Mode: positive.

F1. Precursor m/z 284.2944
strong (>30%): 268.300 284.295 [C18H38NO+ (precursor)]
medium (5-30%): 57.070 [C4H9+] 69.070 [C5H9+] 71.086 [C5H11+] 80.948 81.070 [C6H9+] 83.086 [C6H11+] 90.977 91.889 95.085 [C7H11+] 97.101 [C7H13+] 109.101 [C8H13+] 266.285 [C18H36N+ (loss of H2O)]
weak (<5%): 55.055 [C4H7+] 59.997 67.055 [C5H7+] 70.065 [C4H8N+] 102.050 111.117 [C8H15+] 135.117 [C10H15+] 136.871 141.862 162.204 191.059 199.855 205.151
What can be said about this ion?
C18H38NO+; most likely C18H37NO as [M+H]+. No structure assigned. Confidence 0.77. RT 314 s.

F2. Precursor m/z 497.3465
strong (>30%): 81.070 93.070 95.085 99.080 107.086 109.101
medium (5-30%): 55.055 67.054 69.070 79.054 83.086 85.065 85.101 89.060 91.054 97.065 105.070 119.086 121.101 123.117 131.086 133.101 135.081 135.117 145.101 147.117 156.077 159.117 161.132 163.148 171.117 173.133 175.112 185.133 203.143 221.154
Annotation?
Tentative formulas, best first: C28H49O7+ (95% of fragment height). If right, neutral C28H48O7, [M+H]+. If C28H49O7+: main product ions: 221.154 C14H21O2+, 203.143 C14H19O+, 185.133 C14H17+, 175.112 C12H15O+, 173.133 C13H17+, 171.117 C13H15+, 163.148 C12H19+, 161.132 C12H17+, 159.117 C12H15+, 147.117 C11H15+, 145.101 C11H13+, 135.117 C10H15+, 135.081 C9H11O+, 133.101 C10H13+, 131.086 C10H11+, 123.117 C9H15+, 121.101 C9H13+, 119.086 C9H11+, 109.101 C8H13+, 107.086 C8H11+, 105.070 C8H9+, 99.080 C6H11O+, 97.065 C6H9O+, 95.085 C7H11+, 93.070 C7H9+, 91.054 C7H7+, 85.101 C6H13+, 85.065 C5H9O+, 83.086 C6H11+, 81.070 C6H9+, 79.054 C6H7+, 69.070 C5H9+, 67.054 C5H7+, 55.055 C4H7+. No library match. RT 278 s.

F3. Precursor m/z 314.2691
strong (>30%): 67.055 [C5H7+] 81.070 [C6H9+] 86.096 95.086 [C7H11+] 109.101 [C8H13+] 149.060 279.232 [C18H31O2+ (loss of H2O + NH3)]
medium (5-30%): 57.070 [C4H9+] 69.070 [C5H9+] 71.086 [C5H11+] 79.054 [C6H7+] 83.086 [C6H11+] 93.070 [C7H9+] 97.065 [C6H9O+] 97.101 [C7H13+] 105.034 [C7H5O+] 107.086 [C8H11+] 119.086 [C9H11+] 121.101 [C9H13+] 123.081 [C8H11O+] 123.117 [C9H15+] 125.096 [C8H13O+] 127.112 [C8H15O+] 132.103 135.117 [C10H15+] 137.096 [C9H13O+] 137.133 [C10H17+] 147.117 [C11H15+] 150.063 153.128 [C10H17O+] 163.148 [C12H19+] 183.138 [C11H19O2+] 243.211 [C18H27+ (loss of H9NO3)] 261.222 [C18H29O+ (loss of 2 H2O + NH3)] 280.235 297.243 [C18H33O3+ (loss of NH3)]
What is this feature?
Ion formula C18H36NO3+; adduct and structure open. Confidence 1.00. RT 351 s.

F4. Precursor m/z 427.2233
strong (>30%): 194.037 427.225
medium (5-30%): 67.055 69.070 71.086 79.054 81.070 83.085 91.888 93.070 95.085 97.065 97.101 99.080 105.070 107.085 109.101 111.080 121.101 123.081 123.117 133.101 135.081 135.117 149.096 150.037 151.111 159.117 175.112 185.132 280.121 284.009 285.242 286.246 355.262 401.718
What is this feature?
Fragments with one fitting formula: 159.117 C12H15+, 149.096 C10H13O+, 135.117 C10H15+, 135.081 C9H11O+, 133.101 C10H13+, 123.117 C9H15+, 123.081 C8H11O+, 121.101 C9H13+, 111.080 C7H11O+, 109.101 C8H13+, 107.085 C8H11+, 105.070 C8H9+, 99.080 C6H11O+, 97.101 C7H13+, 97.065 C6H9O+, 95.085 C7H11+, 93.070 C7H9+, 83.085 C6H11+, 81.070 C6H9+, 79.054 C6H7+, 71.086 C5H11+, 69.070 C5H9+, 67.055 C5H7+. Tentative formulas, best first: C22H36O6P+ (86% of fragment height); C19H36N2NaO5S+ (91% of fragment height). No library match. RT 286 s.

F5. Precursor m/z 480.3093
strong (>30%): 110.060 [C6H8NO+] 147.117 [C11H15+] 325.253 [C23H33O+] 339.289 371.257 [C24H35O3+]
medium (5-30%): 55.055 [C4H7+] 62.061 [C2H8NO+] 67.055 [C5H7+] 81.070 [C6H9+] 83.086 [C6H11+] 95.086 [C7H11+] 97.101 [C7H13+] 107.086 [C8H11+] 109.101 [C8H13+] 111.064 119.086 [C9H11+] 123.117 [C9H15+] 135.117 [C10H15+] 145.102 [C11H13+] 157.101 [C12H13+] 159.117 [C12H15+] 165.091 [C10H13O2+] 165.128 [C11H17O+] 175.149 [C13H19+] 197.133 [C15H17+] 199.149 211.149 [C16H19+] 213.165 [C16H21+] 307.242 [C23H31+] 326.255 335.236 [C24H31O+] 340.293 353.247 [C24H33O2+] 354.252 372.262 480.310 [C30H42NO4+ (precursor)]
What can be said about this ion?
C30H42NO4+; most likely C30H41NO4 as [M+H]+. No structure assigned. Confidence 0.73. RT 321 s.
Possible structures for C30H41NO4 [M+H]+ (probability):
  CC(CCC(=O)Nc1ccc(O)cc1)C1CCC2C3CCC4CC(=O)CCC4(C)C3CC(=O)C12C (in silico) 9%
  CC(CCC(=O)Nc1ccccc1O)C1CCC2C3CCC4CC(=O)CCC4(C)C3CC(=O)C12C (in silico) 6%
  none of these 85%

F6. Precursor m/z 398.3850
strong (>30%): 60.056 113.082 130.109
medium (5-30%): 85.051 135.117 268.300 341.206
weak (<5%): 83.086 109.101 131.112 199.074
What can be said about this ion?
Fragments with one fitting formula: 135.117 C10H15+, 113.082 C4H9N4+. Formula: undetermined. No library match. RT 349 s.

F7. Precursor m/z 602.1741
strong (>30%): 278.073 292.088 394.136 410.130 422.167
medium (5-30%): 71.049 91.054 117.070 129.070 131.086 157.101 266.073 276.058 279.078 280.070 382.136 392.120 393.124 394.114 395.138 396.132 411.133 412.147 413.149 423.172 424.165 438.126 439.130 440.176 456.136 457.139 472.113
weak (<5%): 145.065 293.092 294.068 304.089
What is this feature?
Fragments with one fitting formula: 157.101 C12H13+, 131.086 C10H11+, 129.070 C10H9+, 117.070 C9H9+, 91.054 C7H7+, 71.049 C4H7O+. Formula: undetermined. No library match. RT 308 s.

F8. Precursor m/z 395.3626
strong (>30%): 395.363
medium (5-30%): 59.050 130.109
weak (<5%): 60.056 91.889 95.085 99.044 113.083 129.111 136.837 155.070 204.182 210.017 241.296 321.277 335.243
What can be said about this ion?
Fragments with one fitting formula: 155.070 C8H11O3+, 99.044 C5H7O2+, 95.085 C7H11+, 59.050 C3H7O+. Formula: undetermined. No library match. RT 314 s.

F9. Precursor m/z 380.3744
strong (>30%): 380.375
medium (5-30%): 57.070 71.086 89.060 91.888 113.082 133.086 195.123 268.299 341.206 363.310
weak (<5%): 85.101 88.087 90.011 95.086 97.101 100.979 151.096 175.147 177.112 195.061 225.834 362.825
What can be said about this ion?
Fragments with one fitting formula: 133.086 C6H13O3+, 113.082 C4H9N4+, 97.101 C7H13+, 95.086 C7H11+, 89.060 C4H9O2+, 88.087 C3H10N3+, 85.101 C6H13+, 71.086 C5H11+, 57.070 C4H9+. Commonly read as 133.086 (polyethylene glycol unit), 89.060 (polyethylene glycol unit), though other structures fit. Formula: undetermined. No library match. RT 351 s.

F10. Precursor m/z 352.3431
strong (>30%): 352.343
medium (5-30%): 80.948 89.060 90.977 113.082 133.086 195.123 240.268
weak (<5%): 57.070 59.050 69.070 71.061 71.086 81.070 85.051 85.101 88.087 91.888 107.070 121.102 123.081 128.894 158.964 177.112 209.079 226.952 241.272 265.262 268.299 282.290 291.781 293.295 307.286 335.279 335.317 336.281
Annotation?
Neutral losses: NH3 to 335.317, C2H7N to 307.286. Fragments with one fitting formula: 133.086 C6H13O3+, 123.081 C8H11O+, 121.102 C9H13+, 113.082 C4H9N4+, 107.070 C4H11O3+, 89.060 C4H9O2+, 88.087 C3H10N3+, 85.101 C6H13+, 81.070 C6H9+, 71.086 C5H11+, 71.061 C3H7N2+, 69.070 C5H9+, 59.050 C3H7O+, 57.070 C4H9+. Commonly read as 133.086 (polyethylene glycol unit), 89.060 (polyethylene glycol unit), though other structures fit. Formula: undetermined. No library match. RT 327 s.

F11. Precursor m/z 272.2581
strong (>30%): 226.253 [C15H32N+ (loss of CH2O2)]
medium (5-30%): 69.070 [C5H9+] 90.977 227.256 272.258 [C16H34NO2+ (precursor)]
weak (<5%): 55.055 [C4H7+] 97.101 [C7H13+]
Which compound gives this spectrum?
[M+H]+ of C16H33NO2; a weak lead is 2-aminohexadecanoic acid, CCCCCCCCCCCCCCC(N)C(=O)O or something close to it. Class: Carboxylic acids and derivatives. Confidence 0.50. RT 284 s.
Possible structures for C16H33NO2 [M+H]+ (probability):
  2-aminohexadecanoic acid, CCCCCCCCCCCCCCC(N)C(=O)O 50%
  none of these 50%

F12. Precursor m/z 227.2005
strong (>30%): 90.977 95.086 [C7H11+] 109.101 [C8H13+]
medium (5-30%): 55.055 [C4H7+] 67.055 [C5H7+] 69.070 [C5H9+] 81.070 [C6H9+] 83.086 [C6H11+] 85.065 [C5H9O+] 97.101 [C7H13+] 107.085 [C8H11+] 121.101 [C9H13+] 123.117 [C9H15+] 135.117 149.133 [C11H17+ (loss of C3H10O2)] 151.148 [C11H19+ (loss of C3H8O2)] 158.964 175.148 [C13H19+ (loss of CH8O2)] 191.180 [C14H23+ (loss of 2 H2O)]
weak (<5%): 93.070 [C7H9+] 99.080 [C6H11O+] 123.081 [C8H11O+]
Best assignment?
C14H27O2+; most likely C14H26O2 as [M+H]+. No structure assigned. Confidence 0.96. RT 291 s.

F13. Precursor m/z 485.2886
strong (>30%): 313.274 [C19H37O3+]
medium (5-30%): 57.070 [C4H9+] 71.086 [C5H11+] 81.070 [C6H9+] 83.086 [C6H11+] 85.101 [C6H13+] 89.060 [C4H9O2+] 91.888 95.086 [C7H11+] 109.101 [C8H13+] 155.010 [C3H8O5P+] 165.091 [C10H13O2+] 217.121 314.278
weak (<5%): 90.977 91.890 133.086 [C6H13O3+] 146.164 194.130 254.975 270.105 284.737 315.278 400.253 450.477 468.400 472.877
What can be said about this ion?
Likely the lipid LPG 16:0 (C22H45O9P, [M+H]+). Confidence 0.75. RT 343 s.

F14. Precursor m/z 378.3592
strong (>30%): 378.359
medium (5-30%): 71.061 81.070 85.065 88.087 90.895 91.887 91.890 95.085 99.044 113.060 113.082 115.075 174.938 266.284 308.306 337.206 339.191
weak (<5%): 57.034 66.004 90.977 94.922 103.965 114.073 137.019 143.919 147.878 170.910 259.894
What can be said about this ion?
Fragments with one fitting formula: 115.075 C6H11O2+, 113.082 C4H9N4+, 113.060 C6H9O2+, 99.044 C5H7O2+, 95.085 C7H11+, 88.087 C3H10N3+, 85.065 C5H9O+, 81.070 C6H9+, 71.061 C3H7N2+, 57.034 C3H5O+. Formula: undetermined. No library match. RT 336 s.

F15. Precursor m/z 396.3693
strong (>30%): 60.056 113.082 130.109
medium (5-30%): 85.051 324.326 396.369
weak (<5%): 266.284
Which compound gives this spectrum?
Fragments with one fitting formula: 113.082 C4H9N4+. Tentative formulas, best first: C22H46N5O+ (77% of fragment height). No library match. RT 330 s.

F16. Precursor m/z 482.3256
strong (>30%): 110.060 [C6H8NO+] 147.117 [C11H15+] 309.258 [C23H33+] 327.268 [C23H35O+] 333.239 337.252 [C24H33O+] 355.263 [C24H35O2+] 373.273 [C24H37O3+]
medium (5-30%): 81.070 [C6H9+] 93.070 [C7H9+] 95.085 [C7H11+] 105.070 [C8H9+] 107.085 [C8H11+] 109.101 [C8H13+] 119.086 [C9H11+] 121.101 [C9H13+] 133.101 [C10H13+] 135.117 [C10H15+] 145.101 [C11H13+] 149.133 [C11H17+] 159.117 [C12H15+] 161.132 [C12H17+] 163.148 [C12H19+] 175.148 [C13H19+] 187.148 [C14H19+] 199.148 [C15H19+] 201.164 [C15H21+] 213.164 [C16H21+] 215.179 [C16H23+] 255.174 [C18H23O+] 310.261 319.241 [C24H31+] 328.272 338.256 356.266 482.327 [C30H44NO4+ (precursor)]
Which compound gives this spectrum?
C30H44NO4+; most likely C30H43NO4 as [M+H]+. No structure assigned. Class: Steroids and steroid derivatives. Confidence 0.86. RT 308 s.

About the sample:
Organism or sample type: Homo sapiens
Instrument: Q Exactive
Preparation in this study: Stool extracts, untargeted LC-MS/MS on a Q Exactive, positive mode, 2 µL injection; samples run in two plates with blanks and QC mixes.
Material: stool
Method: positive mode, Q Exactive
Clinical group: schizophrenia
Study: Schizophrenia and aging study
Keywords: Metabolomics, Stool, LC/MS
Repository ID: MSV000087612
